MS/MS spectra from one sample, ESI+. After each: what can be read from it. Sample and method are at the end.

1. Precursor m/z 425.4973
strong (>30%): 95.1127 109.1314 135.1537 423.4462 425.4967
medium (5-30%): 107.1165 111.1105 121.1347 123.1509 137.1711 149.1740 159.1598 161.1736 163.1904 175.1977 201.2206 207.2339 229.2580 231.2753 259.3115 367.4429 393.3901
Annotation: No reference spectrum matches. No confident formula. By mass alone: 159.1598 C7H19N4+. Observed at 486 s.

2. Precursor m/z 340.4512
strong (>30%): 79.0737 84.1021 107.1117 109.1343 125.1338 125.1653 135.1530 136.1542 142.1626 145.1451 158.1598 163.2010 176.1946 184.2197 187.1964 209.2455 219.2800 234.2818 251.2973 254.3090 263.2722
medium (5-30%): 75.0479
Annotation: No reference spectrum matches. No confident formula. By mass alone: 125.1338 C9H17+. Observed at 496 s.

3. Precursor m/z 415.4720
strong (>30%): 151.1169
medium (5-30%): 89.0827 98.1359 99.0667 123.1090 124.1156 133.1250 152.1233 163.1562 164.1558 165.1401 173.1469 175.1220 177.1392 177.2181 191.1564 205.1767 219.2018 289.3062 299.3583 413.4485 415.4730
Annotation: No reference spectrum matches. No confident formula. By mass alone: 165.1401 C10H17N2+, 163.1562 C6H19N4O+. Observed at 497 s.

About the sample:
Organism: Homo sapiens
MS platform: maXis
Preparation in this study: Fecal extracts analysed by untargeted LC-MS/MS on a Bruker maXis qTOF mass spectrometer.
Plant types per week: fewer than 5
Method: maXis qTOF LC-MS/MS
Material: feces
Project: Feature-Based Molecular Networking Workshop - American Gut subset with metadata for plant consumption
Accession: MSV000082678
